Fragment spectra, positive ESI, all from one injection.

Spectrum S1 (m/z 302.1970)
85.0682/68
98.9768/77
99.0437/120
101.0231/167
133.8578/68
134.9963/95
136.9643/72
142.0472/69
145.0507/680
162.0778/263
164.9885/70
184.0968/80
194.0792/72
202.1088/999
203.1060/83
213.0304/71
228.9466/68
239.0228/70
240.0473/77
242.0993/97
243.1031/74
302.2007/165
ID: Tentative composition C15H28NO5+. RT = 44 s.
Annotated peaks: 203.1060: C13H15O2+ (C2H13NO3 lost); 202.1088: C9H16NO4+ (C6H12O lost); 184.0968: C9H14NO3+ (C6H14O2 lost); 162.0778: C6H12NO4+ (C9H16O lost); 145.0507: C6H9O4+ (C9H19NO lost); 101.0231: C4H5O3+; 99.0437: C5H7O2+
Structure candidates for C15H27NO5 [M+H]+, most likely first: CC1(C)CC(O)CC(C)(C)N1CCOC(=O)CCC(=O)O (13%); CC1(C)CC(O)CC(C)(C)N1CCOC(=O)CCOC=O (10%); something else (77%)

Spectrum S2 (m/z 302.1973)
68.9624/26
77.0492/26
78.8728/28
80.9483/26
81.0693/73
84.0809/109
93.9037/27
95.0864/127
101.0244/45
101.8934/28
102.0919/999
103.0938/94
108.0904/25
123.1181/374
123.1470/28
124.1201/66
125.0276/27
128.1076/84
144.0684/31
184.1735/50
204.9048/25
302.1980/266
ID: [M+H]+ of C15H27NO5; best candidate, uncertain: CC1(C)CC(OC(=O)CCC(=O)O)CC(C)(C)N1CCO. RT = 61 s.
Annotated peaks: 302.1980: precursor; 128.1076: C7H14NO+ (C8H14O4 lost); 123.1181: C9H15+ (C6H13NO5 lost); 102.0919: C5H12NO+; 101.0244: C4H5O3+; 95.0864: C7H11+; 84.0809: C5H10N+; 81.0693: C6H9+
Structure candidates for C15H27NO5 [M+H]+, most likely first: CC1(C)CC(OC(=O)CCC(=O)O)CC(C)(C)N1CCO (63%); CC1(C)CC(O)CC(C)(C)N1CCOC(=O)CCC(=O)O (5%); CCON1C(C)(C)CC(OC(=O)CCC(=O)O)CC1(C)C (4%); CC(O)N1C(C)(C)CC(OC(=O)CCC(=O)O)CC1(C)C (3%); something else (25%)

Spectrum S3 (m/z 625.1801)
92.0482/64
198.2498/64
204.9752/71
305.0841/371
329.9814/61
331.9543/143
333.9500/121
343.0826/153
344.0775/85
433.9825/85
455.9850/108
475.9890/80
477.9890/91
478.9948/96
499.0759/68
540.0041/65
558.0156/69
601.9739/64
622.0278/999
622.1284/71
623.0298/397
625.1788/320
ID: Composition C28H33O16+; not identified further. A better scan would help confirm this. Much of the strong signal is not assigned to this ion. RT = 66 s

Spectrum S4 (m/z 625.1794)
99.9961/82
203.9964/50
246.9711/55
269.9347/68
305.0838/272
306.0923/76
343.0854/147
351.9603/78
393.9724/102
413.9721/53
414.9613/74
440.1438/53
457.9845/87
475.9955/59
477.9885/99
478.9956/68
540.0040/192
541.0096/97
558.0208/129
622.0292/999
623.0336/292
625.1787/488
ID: Composition C28H33O16+; not identified further. A better scan would help confirm this. Much of the strong signal is not assigned to this ion. RT = 67 s

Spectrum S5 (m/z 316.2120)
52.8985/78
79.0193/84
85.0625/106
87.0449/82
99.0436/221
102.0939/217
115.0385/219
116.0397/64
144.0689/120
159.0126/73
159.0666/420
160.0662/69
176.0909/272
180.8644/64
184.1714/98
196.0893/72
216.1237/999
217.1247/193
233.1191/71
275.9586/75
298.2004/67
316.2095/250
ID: [M+H]+ of C16H29NO5; best candidate, uncertain: COC(=O)CCC(=O)OCCN1C(C)(C)CC(O)CC1(C)C. Likely class: Fatty Acyls. RT = 109 s.
Annotated peaks: 316.2095: precursor; 298.2004: C16H28NO4+ (H2O lost); 216.1237: C10H18NO4+ (C6H12O lost); 184.1714: C11H22NO+ (C5H8O4 lost); 176.0909: C7H14NO4+ (C9H16O lost); 159.0666: C7H11O4+ (C9H19NO lost); 115.0385: C5H7O3+; 99.0436: C5H7O2+; 87.0449: C4H7O2+; 79.0193: C5H3O+
Structure candidates for C16H29NO5 [M+H]+, most likely first: COC(=O)CCC(=O)OCCN1C(C)(C)CC(O)CC1(C)C (62%); something else (38%)

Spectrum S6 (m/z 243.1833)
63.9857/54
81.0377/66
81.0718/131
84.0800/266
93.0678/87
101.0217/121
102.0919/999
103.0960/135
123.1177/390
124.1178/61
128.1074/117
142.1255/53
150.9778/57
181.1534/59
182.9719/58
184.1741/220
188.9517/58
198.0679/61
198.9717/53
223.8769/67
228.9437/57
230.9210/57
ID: Fragments with one fitting formula: 123.1177 C9H15+, 84.0800 C5H10N+. RT = 128 s

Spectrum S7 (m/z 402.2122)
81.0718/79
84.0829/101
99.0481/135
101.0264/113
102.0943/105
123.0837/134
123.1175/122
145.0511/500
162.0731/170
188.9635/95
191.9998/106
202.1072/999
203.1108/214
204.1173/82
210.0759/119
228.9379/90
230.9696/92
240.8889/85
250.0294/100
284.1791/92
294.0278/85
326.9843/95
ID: Ion C19H32NO8+, likely [M+H]+ of C19H31NO8; structure open. Likely class: Carboxylic acids and derivatives. A better scan would help confirm this. RT = 159 s.
Annotated peaks: 210.0759: C10H12NO4+ (C9H20O4 lost); 202.1072: C9H16NO4+; 145.0511: C6H9O4+; 123.1175: C9H15+
Structure candidates for C19H31NO8 [M+H]+, most likely first: CC1(C)CC(OC(=O)CCC(=O)O)CC(C)(C)N1CCOC(=O)CCC(=O)O (in silico) (20%); something else (80%)

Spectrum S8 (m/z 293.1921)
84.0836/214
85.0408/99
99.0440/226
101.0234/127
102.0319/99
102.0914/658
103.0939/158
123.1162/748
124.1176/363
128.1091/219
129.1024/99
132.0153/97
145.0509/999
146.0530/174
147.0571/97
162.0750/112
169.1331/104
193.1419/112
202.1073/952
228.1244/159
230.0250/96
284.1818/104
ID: Fragments with one fitting formula: 85.0408 C3H5N2O+. RT = 170 s

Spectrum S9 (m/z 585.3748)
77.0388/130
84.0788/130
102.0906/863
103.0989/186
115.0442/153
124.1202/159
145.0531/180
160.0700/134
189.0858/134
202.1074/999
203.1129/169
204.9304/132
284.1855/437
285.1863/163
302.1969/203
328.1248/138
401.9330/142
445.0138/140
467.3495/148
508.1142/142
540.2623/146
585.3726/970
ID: Tentative composition C30H53N2O9+. A better scan would help confirm this. RT = 170 s.
Annotated peaks: 585.3726: precursor; 467.3495: C26H47N2O5+ (C4H6O4 lost); 302.1969: C15H28NO5+; 284.1855: C15H26NO4+; 202.1074: C9H16NO4+; 189.0858: C7H13N2O4+; 102.0906: C5H12NO+; 77.0388: C6H5+

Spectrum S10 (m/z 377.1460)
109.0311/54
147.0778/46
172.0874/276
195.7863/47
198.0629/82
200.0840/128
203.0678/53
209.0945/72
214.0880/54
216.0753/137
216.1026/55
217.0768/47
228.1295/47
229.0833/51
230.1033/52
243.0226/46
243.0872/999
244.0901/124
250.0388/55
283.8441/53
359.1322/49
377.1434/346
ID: Likely Riboflavin, Cc1cc2nc3c(=O)[nH]c(=O)nc-3n(CC(O)C(O)C(O)CO)c2cc1C (C17H20N4O6, [M+H]+). Likely class: Pteridines and derivatives. RT = 181 s.
Annotated peaks: 377.1434: precursor; 359.1322: C17H19N4O5+ (H2O lost); 230.1033: C10H16NO5+ (C7H5N3O lost); 229.0833: C9H13N2O5+ (C8H8N2O lost); 216.1026: C13H14NO2+ (C4H7N3O4 lost); 214.0880: C13H12NO2+ (C4H9N3O4 lost); 203.0678: C7H11N2O5+ (C10H10N2O lost); 172.0874: C10H10N3+; 147.0778: C5H11N2O3+
Structure candidates for C17H20N4O6 [M+H]+, most likely first: Riboflavin, Cc1cc2nc3c(=O)[nH]c(=O)nc-3n(CC(O)C(O)C(O)CO)c2cc1C (74%); Cc1cc2nc(-c3nnco3)c(=O)n(CC(O)C(O)C(O)CO)c2cc1C (8%); Cc1cc2nc3[nH]c(=O)n(CC(O)C(O)C(O)CO)c(=O)c3nc2cc1C (5%); Cc1cc2nc3c(=O)[nH]c(=O)[nH]c3nc2cc1CCC(O)C(O)C(O)CO (3%); something else (10%)

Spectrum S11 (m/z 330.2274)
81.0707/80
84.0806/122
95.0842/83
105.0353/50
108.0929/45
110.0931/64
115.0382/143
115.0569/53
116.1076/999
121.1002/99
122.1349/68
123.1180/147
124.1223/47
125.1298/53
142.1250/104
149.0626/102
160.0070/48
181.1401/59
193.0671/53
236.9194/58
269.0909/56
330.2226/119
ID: Ion C17H32NO5+, likely [M+H]+ of C17H31NO5; structure open. Likely class: Fatty Acyls. A better scan would help confirm this. RT = 183 s.
Annotated peaks: 123.1180: C9H15+; 121.1002: C9H13+; 116.1076: C6H14NO+; 115.0382: C5H7O3+; 105.0353: C7H5O+; 95.0842: C7H11+; 84.0806: C5H10N+; 81.0707: C6H9+
Structure candidates for C17H31NO5 [M+H]+, most likely first: COCCN1C(C)(C)CC(OC(=O)CCCC(=O)O)CC1(C)C (in silico) (8%); COCCN1C(C)(C)CC(OC(=O)CCC(=O)OC)CC1(C)C (in silico) (6%); something else (86%)

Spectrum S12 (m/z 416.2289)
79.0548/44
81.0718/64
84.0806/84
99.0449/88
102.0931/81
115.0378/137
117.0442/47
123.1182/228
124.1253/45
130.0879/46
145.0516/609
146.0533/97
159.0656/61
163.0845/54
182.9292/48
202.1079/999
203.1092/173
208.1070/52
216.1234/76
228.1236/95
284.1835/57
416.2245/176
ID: Ion C20H34NO8+, likely [M+H]+ of C20H33NO8; structure open. RT = 191 s.
Annotated peaks: 416.2245: precursor; 284.1835: C15H26NO4+ (C5H8O4 lost); 228.1236: C11H18NO4+ (C9H16O4 lost); 216.1234: C10H18NO4+; 202.1079: C9H16NO4+; 159.0656: C7H11O4+; 130.0879: C6H12NO2+; 123.1182: C9H15+; 115.0378: C5H7O3+; 102.0931: C5H12NO+; 99.0449: C5H7O2+; 84.0806: C5H10N+; 79.0548: C6H7+
Structure candidates for C20H33NO8 [M+H]+, most likely first: COC(=O)CCC(=O)OC1CC(C)(C)N(CCOC(=O)CCC(=O)O)C(C)(C)C1 (in silico) (18%); something else (82%)

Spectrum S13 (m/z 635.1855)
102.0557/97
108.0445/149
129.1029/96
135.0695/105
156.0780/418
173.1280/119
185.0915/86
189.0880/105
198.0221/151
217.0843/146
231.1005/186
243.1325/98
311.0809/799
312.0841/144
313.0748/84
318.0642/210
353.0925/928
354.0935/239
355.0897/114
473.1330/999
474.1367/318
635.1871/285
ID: [M+H]+ of C24H34N4O14S; probably COc1cc(NS(=O)(=O)c2ccc(NC3OC(CO)C(OC4OC(CO)C(O)C(O)C4O)C(O)C3O)cc2)nc(OC)n1 or a near isomer. RT = 200 s.
Annotated peaks: 635.1871: precursor; 311.0809: C12H15N4O4S+; 198.0221: C8H8NO3S+; 189.0880: C7H13N2O4+; 185.0915: C8H13N2O3+; 173.1280: C8H17N2O2+; 156.0780: C6H10N3O2+; 129.1029: C6H13N2O+; 108.0445: C6H6NO+; 102.0557: C4H8NO2+
Structure candidates for C24H34N4O14S [M+H]+, most likely first: COc1cc(NS(=O)(=O)c2ccc(NC3OC(CO)C(OC4OC(CO)C(O)C(O)C4O)C(O)C3O)cc2)nc(OC)n1 (71%); something else (29%)

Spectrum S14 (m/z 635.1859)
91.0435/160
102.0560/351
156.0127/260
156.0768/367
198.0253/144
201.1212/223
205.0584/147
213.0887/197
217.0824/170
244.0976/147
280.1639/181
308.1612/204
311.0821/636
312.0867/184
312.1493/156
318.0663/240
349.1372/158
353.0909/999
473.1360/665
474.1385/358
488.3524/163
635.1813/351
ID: Tentatively COc1cc(NS(=O)(=O)c2ccc(NC3OC(CO)C(OC4OC(CO)C(O)C(O)C4O)C(O)C3O)cc2)nc(OC)n1 or a related isomer (C24H34N4O14S, [M+H]+). A better scan would help confirm this. RT = 202 s.
Annotated peaks: 635.1813: precursor; 308.1612: C15H22N3O4+; 217.0824: C8H13N2O5+; 205.0584: C5H9N4O5+; 198.0253: C4H8NO8+; 156.0768: C6H10N3O2+; 102.0560: C4H8NO2+
Structure candidates for C24H34N4O14S [M+H]+, most likely first: COc1cc(NS(=O)(=O)c2ccc(NC3OC(CO)C(OC4OC(CO)C(O)C(O)C4O)C(O)C3O)cc2)nc(OC)n1 (69%); something else (31%)

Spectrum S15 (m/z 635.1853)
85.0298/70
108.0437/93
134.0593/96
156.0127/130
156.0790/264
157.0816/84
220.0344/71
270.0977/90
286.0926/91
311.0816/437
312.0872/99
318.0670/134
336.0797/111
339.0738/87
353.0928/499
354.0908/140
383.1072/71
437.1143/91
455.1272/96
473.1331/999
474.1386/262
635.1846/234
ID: [M+H]+ of C24H34N4O14S; probably COc1cc(NS(=O)(=O)c2ccc(NC3OC(CO)C(OC4OC(CO)C(O)C(O)C4O)C(O)C3O)cc2)nc(OC)n1 or a near isomer. RT = 204 s.
Annotated peaks: 635.1846: precursor; 311.0816: C12H15N4O4S+; 134.0593: C8H8NO+; 108.0437: C6H6NO+; 85.0298: C4H5O2+
Structure candidates for C24H34N4O14S [M+H]+, most likely first: COc1cc(NS(=O)(=O)c2ccc(NC3OC(CO)C(OC4OC(CO)C(O)C(O)C4O)C(O)C3O)cc2)nc(OC)n1 (71%); something else (29%)

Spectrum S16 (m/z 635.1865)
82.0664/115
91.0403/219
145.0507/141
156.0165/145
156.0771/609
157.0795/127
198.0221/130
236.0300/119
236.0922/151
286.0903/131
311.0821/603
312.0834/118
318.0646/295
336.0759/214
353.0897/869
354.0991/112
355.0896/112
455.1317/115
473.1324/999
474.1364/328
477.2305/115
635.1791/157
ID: [M+H]+ of C24H34N4O14S; probably COc1cc(NS(=O)(=O)c2ccc(NC3OC(CO)C(OC4OC(CO)C(O)C(O)C4O)C(O)C3O)cc2)nc(OC)n1 or a near isomer. RT = 205 s.
Annotated peaks: 236.0922: C12H14NO4+; 198.0221: C8H8NO3S+; 156.0771: C6H10N3O2+; 91.0403: C3H7O3+; 82.0664: C5H8N+
Structure candidates for C24H34N4O14S [M+H]+, most likely first: COc1cc(NS(=O)(=O)c2ccc(NC3OC(CO)C(OC4OC(CO)C(O)C(O)C4O)C(O)C3O)cc2)nc(OC)n1 (70%); something else (30%)

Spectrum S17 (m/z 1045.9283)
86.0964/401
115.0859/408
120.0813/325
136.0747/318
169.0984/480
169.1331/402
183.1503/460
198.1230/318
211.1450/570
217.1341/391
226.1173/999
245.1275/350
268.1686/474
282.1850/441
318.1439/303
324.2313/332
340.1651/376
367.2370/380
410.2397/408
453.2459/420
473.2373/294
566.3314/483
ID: Fragments with one fitting formula: 120.0813 C8H10N+, 115.0859 C5H11N2O+, 86.0964 C5H12N+. RT = 279 s

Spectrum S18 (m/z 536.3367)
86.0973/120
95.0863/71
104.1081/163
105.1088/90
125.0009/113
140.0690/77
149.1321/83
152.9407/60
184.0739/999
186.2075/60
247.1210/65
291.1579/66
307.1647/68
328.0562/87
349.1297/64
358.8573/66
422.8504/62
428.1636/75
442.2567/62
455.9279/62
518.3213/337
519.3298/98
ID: Ion C26H51NO8P+, likely [M+H]+ of C26H50NO8P; structure open. A better scan would help confirm this. RT = 327 s.
Annotated peaks: 518.3213: C26H49NO7P+ (H2O lost); 442.2567: C19H41NO8P+ (C7H10 lost); 307.1647: C14H28O5P+; 291.1579: C17H23O4+; 184.0739: C5H15NO4P+; 149.1321: C11H17+; 125.0009: C2H6O4P+; 104.1081: C5H14NO+; 95.0863: C7H11+; 86.0973: C5H12N+

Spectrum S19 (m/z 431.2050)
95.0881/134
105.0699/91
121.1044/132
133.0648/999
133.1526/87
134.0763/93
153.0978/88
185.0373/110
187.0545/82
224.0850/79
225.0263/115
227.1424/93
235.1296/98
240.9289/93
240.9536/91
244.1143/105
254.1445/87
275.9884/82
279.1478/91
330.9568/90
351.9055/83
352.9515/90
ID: Tentative composition C24H31O7+. A better scan would help confirm this. RT = 344 s.
Annotated peaks: 227.1424: C16H19O+; 133.0648: C9H9O+; 105.0699: C8H9+

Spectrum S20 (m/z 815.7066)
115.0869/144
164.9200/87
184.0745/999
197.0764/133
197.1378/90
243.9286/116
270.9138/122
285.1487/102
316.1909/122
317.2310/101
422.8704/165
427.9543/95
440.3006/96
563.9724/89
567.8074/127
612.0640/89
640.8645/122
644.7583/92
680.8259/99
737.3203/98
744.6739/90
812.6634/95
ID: Ion C47H96N2O6P+, likely [M+H]+ of C47H95N2O6P; structure open. A better scan would help confirm this. RT = 414 s.
Annotated peaks: 115.0869: C5H11N2O+

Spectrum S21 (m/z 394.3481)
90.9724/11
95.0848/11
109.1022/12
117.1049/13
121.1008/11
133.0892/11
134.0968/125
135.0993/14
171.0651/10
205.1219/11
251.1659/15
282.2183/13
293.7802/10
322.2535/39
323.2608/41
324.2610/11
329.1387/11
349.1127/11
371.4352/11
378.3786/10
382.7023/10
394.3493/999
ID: Tentatively DODPA, CC(C)(C)CC(C)(C)c1ccc(Nc2ccc(C(C)(C)CC(C)(C)C)cc2)cc1 or a related isomer (C28H43N, [M+H]+). Likely class: Benzene and substituted derivatives. RT = 607 s.
Annotated peaks: 394.3493: precursor; 322.2535: C23H32N+ (C5H12 lost); 134.0968: C9H12N+; 121.1008: C9H13+; 109.1022: C8H13+; 95.0848: C7H11+
Structure candidates for C28H43N [M+H]+, most likely first: DODPA, CC(C)(C)CC(C)(C)c1ccc(Nc2ccc(C(C)(C)CC(C)(C)C)cc2)cc1 (46%); something else (54%)

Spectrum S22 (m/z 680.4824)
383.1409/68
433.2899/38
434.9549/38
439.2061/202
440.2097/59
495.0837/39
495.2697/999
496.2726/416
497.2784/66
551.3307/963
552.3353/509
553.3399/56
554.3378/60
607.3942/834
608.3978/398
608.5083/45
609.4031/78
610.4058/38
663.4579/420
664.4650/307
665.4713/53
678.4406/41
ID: Likely Tris(2,4-di-tert-butylphenyl)phosphate, CC(C)(C)c1ccc(OP(=O)(Oc2ccc(C(C)(C)C)cc2C(C)(C)C)Oc2ccc(C(C)(C)C)cc2C(C)(C)C)c(C(C)(C)C)c1 (C42H63O4P, [M+NH4]+). Likely class: Organic phosphoric acids and derivatives. RT = 693 s.
Annotated peaks: 663.4579: C42H64O4P+ (NH3 lost); 607.3942: C38H56O4P+ (C4H11N lost); 551.3307: C34H48O4P+ (C8H19N lost); 495.2697: C30H40O4P+ (C12H27N lost); 439.2061: C26H32O4P+; 383.1409: C22H24O4P+
Structure candidates for C42H63O4P [M+NH4]+, most likely first: Tris(2,4-di-tert-butylphenyl)phosphate, CC(C)(C)c1ccc(OP(=O)(Oc2ccc(C(C)(C)C)cc2C(C)(C)C)Oc2ccc(C(C)(C)C)cc2C(C)(C)C)c(C(C)(C)C)c1 (79%); something else (21%)

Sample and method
Organism or sample type: Homo sapiens
Mass spectrometer: maXis
Material: breast milk
Method: RPLC positive mode, maXis impact HD
Dataset: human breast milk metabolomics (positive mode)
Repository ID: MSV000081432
